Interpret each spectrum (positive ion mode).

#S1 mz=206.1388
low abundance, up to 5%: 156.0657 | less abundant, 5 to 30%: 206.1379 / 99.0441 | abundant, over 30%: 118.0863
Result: C9H20NO4+; most likely C9H19NO4 as [M+H]+. No structure assigned. Estimated probability 0.77. RT 1.0 min.
Peaks:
- m/z 99.0441 C5H7O2+ (C4H13NO2 lost)
- m/z 118.0863 C5H12NO2+ (C4H8O2 lost)
- m/z 206.1379 precursor

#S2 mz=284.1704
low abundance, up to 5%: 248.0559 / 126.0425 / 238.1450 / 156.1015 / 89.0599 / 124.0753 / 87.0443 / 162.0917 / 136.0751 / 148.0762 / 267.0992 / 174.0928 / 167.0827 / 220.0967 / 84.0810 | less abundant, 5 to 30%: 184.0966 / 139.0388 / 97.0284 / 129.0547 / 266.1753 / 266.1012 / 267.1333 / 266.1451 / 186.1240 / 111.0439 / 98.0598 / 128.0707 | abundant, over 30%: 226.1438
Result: Unknown. RT 1.8 min.

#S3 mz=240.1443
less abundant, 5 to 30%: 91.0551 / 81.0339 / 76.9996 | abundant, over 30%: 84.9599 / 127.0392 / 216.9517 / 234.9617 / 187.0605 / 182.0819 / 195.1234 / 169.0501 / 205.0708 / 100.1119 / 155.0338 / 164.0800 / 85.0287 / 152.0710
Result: Neutral losses: CH3NO to 195.1234. Fragments with one fitting formula: 100.1119 C6H14N+. RT 0.8 min.

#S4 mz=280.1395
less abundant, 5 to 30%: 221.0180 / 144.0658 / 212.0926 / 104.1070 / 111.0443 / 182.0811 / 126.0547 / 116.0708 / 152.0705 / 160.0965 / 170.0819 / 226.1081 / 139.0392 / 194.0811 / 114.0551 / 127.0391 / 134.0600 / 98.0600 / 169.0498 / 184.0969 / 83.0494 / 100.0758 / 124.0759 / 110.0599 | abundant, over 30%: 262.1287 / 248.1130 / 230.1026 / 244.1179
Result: C11H22NO7+; most likely C11H21NO7 as [M+H]+. No structure assigned. Estimated probability 0.85. RT 0.7 min.
Peaks:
- m/z 83.0494 C5H7O+ (C6H15NO6 lost)
- m/z 98.0600 C5H8NO+ (C6H14O6 lost)
- m/z 100.0758 C5H10NO+ (C6H12O6 lost)
- m/z 104.1070 C5H14NO+ (C6H8O6 lost)
- m/z 110.0599 C6H8NO+ (C5H14O6 lost)
- m/z 111.0443 C6H7O2+ (C5H15NO5 lost)
- m/z 114.0551 C5H8NO2+ (C6H14O5 lost)
- m/z 116.0708 C5H10NO2+ (C6H12O5 lost)
- m/z 124.0759 C7H10NO+ (C4H12O6 lost)
- m/z 126.0547 C6H8NO2+ (C5H14O5 lost)
- m/z 127.0391 C6H7O3+ (C5H15NO4 lost)
- m/z 134.0600 C8H8NO+ (C3H14O6 lost)
- m/z 139.0392 C7H7O3+ (C4H15NO4 lost)
- m/z 144.0658 C6H10NO3+ (C5H12O4 lost)
- m/z 152.0705 C8H10NO2+ (C3H12O5 lost)
- m/z 160.0965 C7H14NO3+ (C4H8O4 lost)
- m/z 169.0498 C8H9O4+ (C3H13NO3 lost)
- m/z 170.0819 C8H12NO3+ (C3H10O4 lost)
- m/z 182.0811 C9H12NO3+ (C2H10O4 lost)
- m/z 184.0969 C9H14NO3+ (C2H8O4 lost)
- m/z 194.0811 C10H12NO3+ (CH10O4 lost)
- m/z 212.0926 C10H14NO4+ (CH8O3 lost)
- m/z 226.1081 C11H16NO4+ (3 H2O lost)
- m/z 230.1026 C10H16NO5+ (CH6O2 lost)
- m/z 244.1179 C11H18NO5+ (2 H2O lost)
- m/z 248.1130 C10H18NO6+ (CH4O lost)
- m/z 262.1287 C11H20NO6+ (H2O lost)

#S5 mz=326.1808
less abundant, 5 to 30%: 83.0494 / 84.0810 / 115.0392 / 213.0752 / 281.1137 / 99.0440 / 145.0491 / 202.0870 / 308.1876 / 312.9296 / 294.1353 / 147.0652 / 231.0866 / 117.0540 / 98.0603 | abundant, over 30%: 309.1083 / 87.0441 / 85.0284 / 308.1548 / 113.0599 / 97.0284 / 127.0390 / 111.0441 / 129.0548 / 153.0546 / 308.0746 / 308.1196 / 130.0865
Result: Best ion formula, uncertain: C13H28NO8+. The call may need more than this one scan. Estimated probability 0.75. RT 1.2 min.
Peaks:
- m/z 83.0494 C5H7O+
- m/z 85.0284 C4H5O2+
- m/z 87.0441 C4H7O2+
- m/z 97.0284 C5H5O2+
- m/z 99.0440 C5H7O2+
- m/z 111.0441 C6H7O2+
- m/z 113.0599 C6H9O2+
- m/z 115.0392 C5H7O3+
- m/z 117.0540 C5H9O3+
- m/z 127.0390 C6H7O3+ (C7H21NO5 lost)
- m/z 129.0548 C6H9O3+ (C7H19NO5 lost)
- m/z 145.0491 C6H9O4+ (C7H19NO4 lost)
- m/z 147.0652 C6H11O4+ (C7H17NO4 lost)
- m/z 153.0546 C8H9O3+ (C5H19NO5 lost)
- m/z 213.0752 C10H13O5+ (C3H15NO3 lost)
- m/z 231.0866 C10H15O6+ (C3H13NO2 lost)

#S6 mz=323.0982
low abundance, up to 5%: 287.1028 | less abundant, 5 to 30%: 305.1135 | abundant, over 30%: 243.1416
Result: Formula candidates: C13H23O5S2+ 0.41. Neutral losses: SO3 to 243.1416. RT 1.9 min.

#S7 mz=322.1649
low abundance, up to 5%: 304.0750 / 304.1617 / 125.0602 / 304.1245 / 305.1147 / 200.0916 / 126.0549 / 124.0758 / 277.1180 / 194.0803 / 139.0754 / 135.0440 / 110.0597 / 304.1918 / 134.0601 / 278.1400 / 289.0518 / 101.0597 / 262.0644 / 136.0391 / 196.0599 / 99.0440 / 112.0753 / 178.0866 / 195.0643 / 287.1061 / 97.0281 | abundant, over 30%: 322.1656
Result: Best ion formula, uncertain: C17H24NO5+. The call may need more than this one scan. Estimated probability 0.64. RT 1.8 min.
Peaks:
- m/z 97.0281 C5H5O2+
- m/z 99.0440 C5H7O2+
- m/z 101.0597 C5H9O2+
- m/z 110.0597 C6H8NO+
- m/z 112.0753 C6H10NO+
- m/z 124.0758 C7H10NO+ (C10H14O4 lost)
- m/z 125.0602 C7H9O2+ (C10H15NO3 lost)
- m/z 126.0549 C6H8NO2+ (C11H16O3 lost)
- m/z 134.0601 C8H8NO+ (C9H16O4 lost)
- m/z 135.0440 C8H7O2+ (C9H17NO3 lost)
- m/z 136.0391 C7H6NO2+ (C10H18O3 lost)
- m/z 139.0754 C8H11O2+ (C9H13NO3 lost)
- m/z 178.0866 C10H12NO2+ (C7H12O3 lost)
- m/z 194.0803 C10H12NO3+ (C7H12O2 lost)
- m/z 195.0643 C10H11O4+ (C7H13NO lost)
- m/z 196.0599 C9H10NO4+ (C8H14O lost)
- m/z 200.0916 C9H14NO4+ (C8H10O lost)
- m/z 322.1656 precursor

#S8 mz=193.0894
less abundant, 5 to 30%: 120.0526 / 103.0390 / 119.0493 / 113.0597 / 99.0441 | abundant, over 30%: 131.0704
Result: Best ion formula, uncertain: C8H17O3S+. Estimated probability 0.84. RT 0.9 min.
Peaks:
- m/z 99.0441 C5H7O2+ (C3H10OS lost)
- m/z 103.0390 C4H7O3+ (C4H10S lost)
- m/z 113.0597 C6H9O2+ (C2H8OS lost)
- m/z 131.0704 C6H11O3+ (C2H6S lost)

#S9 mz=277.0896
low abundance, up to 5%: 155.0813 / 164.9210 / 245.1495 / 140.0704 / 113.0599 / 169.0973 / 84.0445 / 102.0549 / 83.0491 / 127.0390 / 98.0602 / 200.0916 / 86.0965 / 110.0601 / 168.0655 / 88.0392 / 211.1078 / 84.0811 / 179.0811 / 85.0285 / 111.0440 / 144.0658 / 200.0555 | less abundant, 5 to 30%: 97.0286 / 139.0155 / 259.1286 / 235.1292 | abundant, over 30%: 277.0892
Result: Fragments with one fitting formula: 169.0973 C8H13N2O2+, 168.0655 C8H10NO3+, 155.0813 C7H11N2O2+, 144.0658 C6H10NO3+, 140.0704 C7H10NO2+, 127.0390 C6H7O3+, 113.0599 C6H9O2+, 111.0440 C6H7O2+, 110.0601 C6H8NO+, 102.0549 C4H8NO2+, 98.0602 C5H8NO+, 97.0286 C5H5O2+, 88.0392 C3H6NO2+, 86.0965 C5H12N+, 85.0285 C4H5O2+, 84.0811 C5H10N+, 84.0445 C4H6NO+, 83.0491 C5H7O+. RT 0.7 min.

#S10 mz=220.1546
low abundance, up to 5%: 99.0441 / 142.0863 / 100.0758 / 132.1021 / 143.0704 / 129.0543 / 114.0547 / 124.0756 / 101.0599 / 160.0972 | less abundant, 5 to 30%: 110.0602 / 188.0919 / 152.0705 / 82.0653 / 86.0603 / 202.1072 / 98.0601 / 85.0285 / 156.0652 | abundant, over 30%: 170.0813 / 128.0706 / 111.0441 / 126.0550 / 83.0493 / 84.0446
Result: C10H22NO4+; most likely C10H21NO4 as [M+H]+. No structure assigned. RT 1.1 min.

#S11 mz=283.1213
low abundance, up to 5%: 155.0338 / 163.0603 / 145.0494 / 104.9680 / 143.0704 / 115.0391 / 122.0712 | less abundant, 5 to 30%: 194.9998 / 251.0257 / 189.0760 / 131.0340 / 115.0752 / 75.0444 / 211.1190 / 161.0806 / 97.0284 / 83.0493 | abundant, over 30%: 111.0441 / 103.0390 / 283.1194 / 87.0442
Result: Formula candidates: C11H23O6S+ 0.36. Fragments with one fitting formula: 161.0806 C7H13O4+, 115.0752 C6H11O2+, 111.0441 C6H7O2+, 103.0390 C4H7O3+, 97.0284 C5H5O2+, 87.0442 C4H7O2+, 83.0493 C5H7O+, 75.0444 C3H7O2+. RT 0.9 min.

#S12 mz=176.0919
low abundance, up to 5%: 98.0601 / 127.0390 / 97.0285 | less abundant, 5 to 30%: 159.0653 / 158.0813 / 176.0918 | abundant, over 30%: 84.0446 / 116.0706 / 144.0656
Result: [M+H]+ of C7H13NO4; best candidate, uncertain: dimethyl 2-aminopentanedioate, COC(=O)CCC(N)C(=O)OC. Estimated probability 0.70. RT 1.0 min.
Candidates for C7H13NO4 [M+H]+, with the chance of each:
- dimethyl 2-aminopentanedioate, COC(=O)CCC(N)C(=O)OC: 0.70
- none of these: 0.30
Peaks:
- m/z 84.0446 C4H6NO+ (C3H8O3 lost)
- m/z 98.0601 C5H8NO+ (C2H6O3 lost)
- m/z 116.0706 C5H10NO2+ (C2H4O2 lost)
- m/z 144.0656 C6H10NO3+ (CH4O lost)
- m/z 158.0813 C7H12NO3+ (H2O lost)
- m/z 159.0653 C7H11O4+ (NH3 lost)
- m/z 176.0918 precursor

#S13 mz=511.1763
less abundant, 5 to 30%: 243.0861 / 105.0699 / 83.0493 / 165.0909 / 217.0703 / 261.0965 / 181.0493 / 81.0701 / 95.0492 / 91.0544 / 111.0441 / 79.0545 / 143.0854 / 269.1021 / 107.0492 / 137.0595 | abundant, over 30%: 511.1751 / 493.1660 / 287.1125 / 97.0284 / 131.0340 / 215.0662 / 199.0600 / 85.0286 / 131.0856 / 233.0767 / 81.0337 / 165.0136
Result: Formula candidates: C19H31N2O14+ 0.83. Assuming C19H31N2O14+: fragments: 493.1660 C19H29N2O13+, 287.1125 C13H19O7+, 269.1021 C13H17O6+, 261.0965 C11H17O7+, 243.0861 C11H15O6+, 233.0767 C8H13N2O6+, 217.0703 C9H13O6+, 215.0662 C8H11N2O5+, 199.0600 C9H11O5+, 181.0493 C9H9O4+, 165.0909 C10H13O2+, 165.0136 C3H5N2O6+, 143.0854 C11H11+, 137.0595 C8H9O2+, 131.0856 C10H11+, 131.0340 C5H7O4+, 111.0441 C6H7O2+, 107.0492 C7H7O+, 105.0699 C8H9+, 97.0284 C5H5O2+, 95.0492 C6H7O+, 91.0544 C7H7+, 85.0286 C4H5O2+, 83.0493 C5H7O+, 81.0701 C6H9+, 81.0337 C5H5O+, 79.0545 C6H7+. Neutral losses: H2O to 493.1660. RT 1.4 min.

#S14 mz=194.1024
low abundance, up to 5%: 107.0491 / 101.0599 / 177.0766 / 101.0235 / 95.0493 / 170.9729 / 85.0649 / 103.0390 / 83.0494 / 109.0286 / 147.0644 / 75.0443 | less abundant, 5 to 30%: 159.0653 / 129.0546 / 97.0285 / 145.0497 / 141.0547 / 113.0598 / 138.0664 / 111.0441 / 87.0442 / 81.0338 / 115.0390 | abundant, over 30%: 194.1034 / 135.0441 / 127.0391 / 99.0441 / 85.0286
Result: C7H16NO5+; most likely C7H12O5 as [M+NH4]+. No structure assigned. Estimated probability 0.97. RT 1.0 min.
Peaks:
- m/z 81.0338 C5H5O+ (C2H11NO4 lost)
- m/z 85.0286 C4H5O2+ (C3H11NO3 lost)
- m/z 85.0649 C5H9O+ (C2H7NO4 lost)
- m/z 87.0442 C4H7O2+ (C3H9NO3 lost)
- m/z 95.0493 C6H7O+ (CH9NO4 lost)
- m/z 97.0285 C5H5O2+ (C2H11NO3 lost)
- m/z 99.0441 C5H7O2+ (C2H9NO3 lost)
- m/z 101.0235 C4H5O3+ (C3H11NO2 lost)
- m/z 101.0599 C5H9O2+ (C2H7NO3 lost)
- m/z 111.0441 C6H7O2+ (CH9NO3 lost)
- m/z 113.0598 C6H9O2+ (CH7NO3 lost)
- m/z 115.0390 C5H7O3+ (C2H9NO2 lost)
- m/z 127.0391 C6H7O3+ (CH9NO2 lost)
- m/z 129.0546 C6H9O3+ (CH7NO2 lost)
- m/z 141.0547 C7H9O3+ (2 H2O + NH3 lost)
- m/z 145.0497 C6H9O4+ (CH7NO lost)
- m/z 159.0653 C7H11O4+ (H2O + NH3 lost)
- m/z 177.0766 C7H13O5+ (NH3 lost)
- m/z 194.1034 precursor

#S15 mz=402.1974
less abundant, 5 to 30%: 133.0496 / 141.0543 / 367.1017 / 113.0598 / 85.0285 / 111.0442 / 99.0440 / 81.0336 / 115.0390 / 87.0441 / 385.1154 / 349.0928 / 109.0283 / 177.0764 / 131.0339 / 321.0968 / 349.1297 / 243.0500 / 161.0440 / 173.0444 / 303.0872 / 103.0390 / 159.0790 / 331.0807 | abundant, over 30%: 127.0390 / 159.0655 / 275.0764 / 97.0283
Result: Fragments with one fitting formula: 173.0444 C7H9O5+, 159.0655 C7H11O4+, 141.0543 C7H9O3+, 133.0496 C5H9O4+, 131.0339 C5H7O4+, 127.0390 C6H7O3+, 115.0390 C5H7O3+, 113.0598 C6H9O2+, 111.0442 C6H7O2+, 109.0283 C6H5O2+, 103.0390 C4H7O3+, 99.0440 C5H7O2+, 97.0283 C5H5O2+, 87.0441 C4H7O2+, 85.0285 C4H5O2+, 81.0336 C5H5O+. RT 1.6 min.

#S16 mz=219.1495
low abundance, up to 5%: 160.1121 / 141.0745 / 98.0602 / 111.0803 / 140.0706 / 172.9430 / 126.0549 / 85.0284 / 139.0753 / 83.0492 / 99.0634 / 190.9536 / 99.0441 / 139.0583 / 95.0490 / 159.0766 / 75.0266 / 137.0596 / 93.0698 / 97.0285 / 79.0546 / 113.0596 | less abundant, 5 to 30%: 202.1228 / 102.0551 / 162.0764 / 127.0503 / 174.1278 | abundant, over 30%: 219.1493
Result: Best ion formula, uncertain: C13H19N2O+. RT 1.0 min.

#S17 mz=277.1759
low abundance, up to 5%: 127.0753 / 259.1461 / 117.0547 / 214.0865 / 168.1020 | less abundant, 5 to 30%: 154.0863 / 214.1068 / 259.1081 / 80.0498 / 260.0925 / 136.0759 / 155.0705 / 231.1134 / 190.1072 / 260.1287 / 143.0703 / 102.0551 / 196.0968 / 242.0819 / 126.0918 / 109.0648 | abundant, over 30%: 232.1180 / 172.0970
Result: Formula candidates: C12H25N2O5+ 0.23. Neutral losses: C2H7N to 232.1180. Fragments with one fitting formula: 172.0970 C8H14NO3+, 155.0705 C8H11O3+, 143.0703 C7H11O3+, 126.0918 C7H12NO+, 109.0648 C7H9O+, 102.0551 C4H8NO2+. RT 1.9 min.

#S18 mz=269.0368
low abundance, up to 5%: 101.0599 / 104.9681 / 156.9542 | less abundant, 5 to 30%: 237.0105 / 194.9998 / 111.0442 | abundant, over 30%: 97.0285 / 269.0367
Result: Formula candidates: C16H10ClO2+ 0.10. Neutral losses: CH4O to 237.0105. RT 0.7 min.

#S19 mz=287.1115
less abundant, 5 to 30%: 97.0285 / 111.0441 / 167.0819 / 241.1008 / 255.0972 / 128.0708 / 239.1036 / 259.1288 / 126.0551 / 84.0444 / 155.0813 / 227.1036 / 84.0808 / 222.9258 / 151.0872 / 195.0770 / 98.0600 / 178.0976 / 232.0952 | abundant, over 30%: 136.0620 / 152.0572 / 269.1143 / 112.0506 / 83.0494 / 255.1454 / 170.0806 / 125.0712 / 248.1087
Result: Fragments with one fitting formula: 167.0819 C8H11N2O2+, 155.0813 C7H11N2O2+, 136.0620 C5H6N5+, 128.0708 C6H10NO2+, 126.0551 C6H8NO2+, 125.0712 C6H9N2O+, 112.0506 C4H6N3O+, 111.0441 C6H7O2+, 98.0600 C5H8NO+, 97.0285 C5H5O2+, 84.0808 C5H10N+, 84.0444 C4H6NO+, 83.0494 C5H7O+. RT 0.9 min.

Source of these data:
Instrument: Q Exactive
Sample: material: DOM standard; run type: standard
Study: Moorea2021 Diel PearlJam Recharge
MassIVE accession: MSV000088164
